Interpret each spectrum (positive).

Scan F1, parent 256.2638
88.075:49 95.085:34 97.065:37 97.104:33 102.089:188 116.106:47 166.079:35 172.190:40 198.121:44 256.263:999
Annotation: Ion formula probably C16H34NO+. tR 7.8 min.

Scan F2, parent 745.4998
123.121:99 176.995:76 195.003:999[C3H9NaO6P+] 196.007:87 395.143:54 429.272:70[C21H43NaO5P+] 551.506:130[C35H67O4+] 552.507:138 573.489:61[C37H65O4+] 745.498:238[C38H75NaO10P+ precursor]
Annotation: Likely formula C38H75O10P ([M+Na]+, ion C38H75NaO10P+). Estimated probability 0.80. tR 8.1 min.

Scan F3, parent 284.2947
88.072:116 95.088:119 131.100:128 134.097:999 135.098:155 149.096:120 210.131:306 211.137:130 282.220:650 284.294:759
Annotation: Ion formula probably C18H38NO+. tR 8.3 min.

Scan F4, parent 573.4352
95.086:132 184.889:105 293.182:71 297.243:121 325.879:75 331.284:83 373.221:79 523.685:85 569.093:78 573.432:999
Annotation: Ion formula probably C32H61O8+. tR 8.8 min.

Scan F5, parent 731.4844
115.042:68 149.086:85 195.003:999[C3H9NaO6P+] 196.009:94 537.486:281 538.494:68 539.496:79 559.475:143[C36H63O4+] 728.472:82 731.486:125[C37H73NaO10P+ precursor]
Annotation: Ion formula probably C37H73NaO10P+. tR 8.8 min.

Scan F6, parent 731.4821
117.098:44 152.165:49 158.115:39 195.002:999[C3H9NaO6P+] 525.368:43[C28H55NaO5P+] 537.487:168 538.493:73 728.771:41 729.485:38 731.482:92[C37H73NaO10P+ precursor]
Annotation: Likely formula C37H73O10P ([M+Na]+, ion C37H73NaO10P+). Estimated probability 0.83. tR 8.8 min.

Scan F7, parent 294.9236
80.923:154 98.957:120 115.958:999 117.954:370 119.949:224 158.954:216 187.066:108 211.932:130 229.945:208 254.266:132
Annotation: Likely inorganic or metal-containing ion. Estimated probability 0.65. tR 13.6 min.

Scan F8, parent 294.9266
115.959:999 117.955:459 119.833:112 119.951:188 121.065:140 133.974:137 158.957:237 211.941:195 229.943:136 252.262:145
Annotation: Likely inorganic or metal-containing ion. Estimated probability 0.65. tR 13.6 min.

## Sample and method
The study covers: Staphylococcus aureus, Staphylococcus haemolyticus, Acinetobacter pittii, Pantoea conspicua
Acquired on: maXis
Study design: Bacterial isolates from the International Space Station were extracted with 50% methanol and profiled by C18 LC-MS/MS in positive mode. The study pairs metabolomic data with metagenomes of each isolate. Runs include isolate samples, solvent and resuspension buffer blanks.
Extract: 50% methanol
Method: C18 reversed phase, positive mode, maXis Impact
Material: bacterial isolate extract
Study: Metabolome vs Metagenome Project
